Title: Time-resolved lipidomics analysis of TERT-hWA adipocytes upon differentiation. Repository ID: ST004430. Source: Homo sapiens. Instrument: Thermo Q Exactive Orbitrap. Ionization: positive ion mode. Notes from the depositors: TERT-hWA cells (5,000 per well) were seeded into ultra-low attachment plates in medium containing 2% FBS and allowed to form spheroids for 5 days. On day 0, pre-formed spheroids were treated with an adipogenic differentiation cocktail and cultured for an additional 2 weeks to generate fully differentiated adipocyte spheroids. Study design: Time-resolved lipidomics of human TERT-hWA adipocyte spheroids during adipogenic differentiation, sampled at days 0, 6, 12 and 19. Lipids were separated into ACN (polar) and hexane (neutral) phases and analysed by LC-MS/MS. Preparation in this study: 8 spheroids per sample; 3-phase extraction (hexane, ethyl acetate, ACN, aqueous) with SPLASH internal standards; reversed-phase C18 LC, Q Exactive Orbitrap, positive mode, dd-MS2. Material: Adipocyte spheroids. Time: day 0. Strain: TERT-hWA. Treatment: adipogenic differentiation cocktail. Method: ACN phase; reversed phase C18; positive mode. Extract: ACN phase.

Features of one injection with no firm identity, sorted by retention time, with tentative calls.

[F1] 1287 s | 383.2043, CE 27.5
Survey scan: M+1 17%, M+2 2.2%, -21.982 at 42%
strong (>30%): 383.205 [C18H32NaO7+ precursor]
medium (5-30%): 66.008 327.142 [C14H24NaO7+ (C4H8 lost)]
weak (<5%): 54.080 62.983 63.962 81.070 [C6H9+] 91.055 [C7H7+] 95.086 [C7H11+] 97.007 102.128 107.008 123.042 [C5H8NaO2+] 128.954 193.084 [C9H14NaO3+] 230.210 232.785 267.120 [C12H20NaO5+] 281.137 [C13H22NaO5+] 307.935 327.077 350.013
Annotation: [M+Na]+ of C18H32O7; probably Tributyl citrate, CCCCOC(=O)CC(O)(CC(=O)OCCCC)C(=O)OCCCC or a near isomer. Likely class: Carboxylic acids and derivatives. Estimated probability 0.78.
Structure candidates for C18H32O7 [M+Na]+, most likely first: Tributyl citrate, CCCCOC(=O)CC(O)(CC(=O)OCCCC)C(=O)OCCCC: 0.49 | tris(2-methylpropyl) 2-hydroxypropane-1,2,3-tricarboxylate, CC(C)COC(=O)CC(O)(CC(=O)OCC(C)C)C(=O)OCC(C)C: 0.05 | none of these: 0.46

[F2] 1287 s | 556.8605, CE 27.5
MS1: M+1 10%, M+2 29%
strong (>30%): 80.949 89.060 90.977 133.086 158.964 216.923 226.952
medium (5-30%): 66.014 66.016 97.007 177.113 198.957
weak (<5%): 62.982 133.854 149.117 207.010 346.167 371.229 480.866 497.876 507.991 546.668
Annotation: Likely inorganic or metal-containing ion. Estimated probability 0.80.

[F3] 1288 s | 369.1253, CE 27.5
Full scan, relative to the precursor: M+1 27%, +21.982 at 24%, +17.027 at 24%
strong (>30%): 327.079 [C18H16O4P+ (C3H6 lost)]
medium (5-30%): 164.921 369.126 [C21H22O4P+ precursor]
weak (<5%): 96.922 232.908
Annotation: Tentatively 2-Isopropylphenyl diphenyl phosphate, CC(C)c1ccccc1OP(=O)(Oc1ccccc1)Oc1ccccc1 (C21H21O4P, [M+H]+). Estimated probability 0.56.
Structure candidates for C21H21O4P [M+H]+, most likely first: 2-Isopropylphenyl diphenyl phosphate, CC(C)c1ccccc1OP(=O)(Oc1ccccc1)Oc1ccccc1: 0.56 | diphenyl (4-propan-2-ylphenyl) phosphate, CC(C)c1ccc(OP(=O)(Oc2ccccc2)Oc2ccccc2)cc1: 0.16 | none of these: 0.28

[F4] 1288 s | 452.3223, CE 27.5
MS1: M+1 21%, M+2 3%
strong (>30%): 66.080 89.060 [C4H9O2+] 133.086 [C6H13O3+] 145.123 [C8H17O2+ from *CCOCCOCCCC] 155.071 [C8H11O3+] 163.133 [C8H19O3+ from *OCCOCCOCCCC] 239.150 [C10H23O6+]
medium (5-30%): 57.071 [C4H9+ from *CCCC] 97.007 101.097 [C6H13O+ from *CCOCCCC] 107.071 [C4H11O3+] 111.045 [C6H7O2+] 149.118 [C7H17O3+] 151.097 [C6H15O4+] 157.086 [C8H13O3+] 173.081 [C8H13O4+] 177.113 [C8H17O4+] 195.124 [C8H19O5+] 217.107 [C10H17O5+] 255.159 261.134 317.196
Annotation: Likely Bis[2-(2-butoxyethoxy)ethyl] hexandioate, CCCCOCCOCCOC(=O)CCCCC(=O)OCCOCCOCCCC (C22H42O8, [M+NH4]+). Estimated probability 0.71.
Structure candidates for C22H42O8 [M+NH4]+, most likely first: Bis[2-(2-butoxyethoxy)ethyl] hexandioate, CCCCOCCOCCOC(=O)CCCCC(=O)OCCOCCOCCCC: 0.71 | none of these: 0.29

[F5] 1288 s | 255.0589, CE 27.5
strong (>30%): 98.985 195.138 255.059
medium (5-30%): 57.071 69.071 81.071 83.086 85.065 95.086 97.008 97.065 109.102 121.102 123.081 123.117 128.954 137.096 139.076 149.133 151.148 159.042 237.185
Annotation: No confident match or formula. The spectrum may be mixed.

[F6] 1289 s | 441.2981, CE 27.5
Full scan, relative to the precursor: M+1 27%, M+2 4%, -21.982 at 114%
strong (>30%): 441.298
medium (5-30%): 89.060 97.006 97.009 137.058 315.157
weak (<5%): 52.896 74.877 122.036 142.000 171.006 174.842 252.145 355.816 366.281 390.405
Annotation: Best ion formula, uncertain: C26H42NaO4+. A better scan would help confirm this.

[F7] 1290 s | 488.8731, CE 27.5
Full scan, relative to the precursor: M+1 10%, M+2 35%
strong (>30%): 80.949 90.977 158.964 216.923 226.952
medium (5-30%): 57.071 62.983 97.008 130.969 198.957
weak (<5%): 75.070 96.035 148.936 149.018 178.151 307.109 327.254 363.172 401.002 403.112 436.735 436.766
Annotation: Likely inorganic or metal-containing ion. Estimated probability 0.80.

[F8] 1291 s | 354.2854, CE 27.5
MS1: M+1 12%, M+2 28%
strong (>30%): 103.076 [C5H11O2+]
medium (5-30%): 59.050 [C3H7O+] 80.949 82.946 87.045 [C4H7O2+] 88.113 90.977 101.097 [C6H13O+] 158.964
weak (<5%): 89.060 97.006 102.128 119.071 [C5H11O3+] 163.133 [C8H19O3+] 218.920
Annotation: Tentatively CCCCOCCOCCOCOCCOCCOCCCC (C17H36O6, [M+NH4]+). Estimated probability 0.61.
Structure candidates for C17H36O6 [M+NH4]+, most likely first: CCCCOCCOCCOCOCCOCCOCCCC: 0.61 | none of these: 0.39

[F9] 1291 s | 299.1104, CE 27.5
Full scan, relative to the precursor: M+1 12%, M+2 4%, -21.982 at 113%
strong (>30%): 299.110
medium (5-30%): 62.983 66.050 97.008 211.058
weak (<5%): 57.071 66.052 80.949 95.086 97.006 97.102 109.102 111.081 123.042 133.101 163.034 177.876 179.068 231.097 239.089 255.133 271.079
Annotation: Composition C12H20NaO7+; not identified further.

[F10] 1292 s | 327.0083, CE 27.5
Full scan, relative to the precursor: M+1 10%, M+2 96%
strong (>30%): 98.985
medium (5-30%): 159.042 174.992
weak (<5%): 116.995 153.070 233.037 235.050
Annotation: Best ion formula, uncertain: C9H19Cl3O4P+.

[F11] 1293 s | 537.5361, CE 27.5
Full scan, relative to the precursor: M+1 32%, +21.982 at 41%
strong (>30%): 282.280 [C18H36NO+] 299.306 [C18H39N2O+]
medium (5-30%): 97.006 281.296 [C18H37N2+] 299.062
weak (<5%): 167.056 223.064 300.064 537.536 [C34H69N2O2+ precursor]
Annotation: [M+H]+ of C34H68N2O2; probably N-[2-(hexadecanoylamino)ethyl]hexadecanamide, CCCCCCCCCCCCCCCC(=O)NCCNC(=O)CCCCCCCCCCCCCCC or a near isomer. Estimated probability 0.72.
Structure candidates for C34H68N2O2 [M+H]+, most likely first: N-[2-(hexadecanoylamino)ethyl]hexadecanamide, CCCCCCCCCCCCCCCC(=O)NCCNC(=O)CCCCCCCCCCCCCCC: 0.72 | 2-hexyl-N-[2-(2-hexyldecanoylamino)ethyl]decanamide, CCCCCCCCC(CCCCCC)C(=O)NCCNC(=O)C(CCCCCC)CCCCCCCC: 0.04 | none of these: 0.24

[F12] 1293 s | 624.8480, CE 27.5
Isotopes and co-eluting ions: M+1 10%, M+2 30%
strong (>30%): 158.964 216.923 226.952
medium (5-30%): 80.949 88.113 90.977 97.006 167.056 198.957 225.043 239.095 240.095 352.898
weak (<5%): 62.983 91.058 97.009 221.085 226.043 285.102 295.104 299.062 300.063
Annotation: Likely inorganic or metal-containing ion. Estimated probability 0.80.

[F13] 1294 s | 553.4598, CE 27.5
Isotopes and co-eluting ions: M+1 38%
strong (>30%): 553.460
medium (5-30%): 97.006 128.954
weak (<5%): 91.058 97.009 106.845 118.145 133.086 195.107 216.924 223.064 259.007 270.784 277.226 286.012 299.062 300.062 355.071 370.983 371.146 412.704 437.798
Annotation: Composition C35H62NaO3+; not identified further. This ion alone may not settle the call.

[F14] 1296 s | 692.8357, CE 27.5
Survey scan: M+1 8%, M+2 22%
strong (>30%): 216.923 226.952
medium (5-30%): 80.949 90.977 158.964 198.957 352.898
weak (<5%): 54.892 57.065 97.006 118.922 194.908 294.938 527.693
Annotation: Likely inorganic or metal-containing ion. Estimated probability 0.80.

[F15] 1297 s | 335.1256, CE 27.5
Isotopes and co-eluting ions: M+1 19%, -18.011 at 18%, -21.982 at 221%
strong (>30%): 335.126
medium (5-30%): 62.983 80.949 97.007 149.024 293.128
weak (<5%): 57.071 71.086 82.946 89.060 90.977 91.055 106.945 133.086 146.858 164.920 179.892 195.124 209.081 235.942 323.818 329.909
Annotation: Composition C19H20NaO4+; not identified further. This ion alone may not settle the call.

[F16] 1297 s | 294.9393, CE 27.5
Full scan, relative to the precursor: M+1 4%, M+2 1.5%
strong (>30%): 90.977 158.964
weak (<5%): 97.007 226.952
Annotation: Likely inorganic or metal-containing ion. Estimated probability 0.80.

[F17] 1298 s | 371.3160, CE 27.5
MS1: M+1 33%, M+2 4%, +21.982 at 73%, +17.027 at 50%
strong (>30%): 101.060 [C5H9O2+] 111.045 [C6H7O2+] 129.055 [C6H9O3+] 147.065 [C6H11O4+]
medium (5-30%): 57.071 [C4H9+ from *CCCC] 71.086 [C5H11+] 91.058 97.008 171.102 [C9H15O3+] 189.112 [C9H17O4+] 231.160 [C12H23O4+] 285.010 329.085
weak (<5%): 55.055 73.048 82.946 90.977 97.005 98.919 133.105 268.263 345.069
Annotation: Likely Di(2-ethylhexyl) adipate, CCCCC(CC)COC(=O)CCCCC(=O)OCC(CC)CCCC (C22H42O4, [M+H]+). Estimated probability 0.85.
Structure candidates for C22H42O4 [M+H]+, most likely first: Di(2-ethylhexyl) adipate, CCCCC(CC)COC(=O)CCCCC(=O)OCC(CC)CCCC: 0.85 | none of these: 0.15

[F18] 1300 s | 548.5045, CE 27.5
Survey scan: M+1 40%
strong (>30%): 107.050 [C7H7O+] 149.060 [C9H9O2+]
medium (5-30%): 57.071 [C4H9+] 71.086 [C5H11+] 163.112 [C11H15O+] 167.071 [C9H11O3+] 227.128
weak (<5%): 85.102 [C6H13+] 90.977 205.123 216.923 218.920 219.174 226.952 419.352
Annotation: [M+NH4]+ of C35H62O3; probably Irganox 1076, CCCCCCCCCCCCCCCCCCOC(=O)CCc1cc(C(C)(C)C)c(O)c(C(C)(C)C)c1 or a near isomer. Estimated probability 0.83.
Structure candidates for C35H62O3 [M+NH4]+, most likely first: Irganox 1076, CCCCCCCCCCCCCCCCCCOC(=O)CCc1cc(C(C)(C)C)c(O)c(C(C)(C)C)c1: 0.83 | none of these: 0.17

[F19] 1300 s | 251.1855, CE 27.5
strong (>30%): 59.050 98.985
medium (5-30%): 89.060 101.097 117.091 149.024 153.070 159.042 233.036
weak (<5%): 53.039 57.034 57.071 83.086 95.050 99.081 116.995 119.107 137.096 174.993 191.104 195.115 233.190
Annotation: Ion C12H27O5+, likely [M+H]+ of C12H26O5; structure open. The spectrum may be mixed.

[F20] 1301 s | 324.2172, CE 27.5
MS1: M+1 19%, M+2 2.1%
strong (>30%): 89.060 101.060 [C5H9O2+] 101.097 [C6H13O+] 149.024 [C8H5O3+]
medium (5-30%): 57.071 [C4H9+] 59.050 [C3H7O+] 62.982 80.948 83.086 [C6H11+] 87.045 [C4H7O2+] 97.007 97.065 [C6H9O+] 115.076 [C6H11O2+] 117.091 [C6H13O2+] 128.954 133.086 145.122 [C8H17O2+] 149.118 [C7H17O3+] 191.071 195.123 251.186 319.930
Annotation: [M+NH4]+ of C18H26O4; a weak lead is Dipentyl phthalate, CCCCCOC(=O)c1ccccc1C(=O)OCCCCC or something close to it. Estimated probability 0.56.

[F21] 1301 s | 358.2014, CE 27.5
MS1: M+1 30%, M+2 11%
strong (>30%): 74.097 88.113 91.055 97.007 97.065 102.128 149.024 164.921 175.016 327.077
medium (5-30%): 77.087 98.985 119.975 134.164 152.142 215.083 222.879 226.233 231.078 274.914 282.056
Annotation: Best ion formula, uncertain: C21H28NO4+. A better scan would help confirm this.

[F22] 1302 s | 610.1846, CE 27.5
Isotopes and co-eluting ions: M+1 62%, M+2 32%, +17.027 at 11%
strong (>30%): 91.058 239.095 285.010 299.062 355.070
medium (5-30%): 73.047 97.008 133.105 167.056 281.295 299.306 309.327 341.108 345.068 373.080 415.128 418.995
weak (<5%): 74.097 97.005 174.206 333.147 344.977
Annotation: Likely siloxane background ion. Estimated probability 0.95.
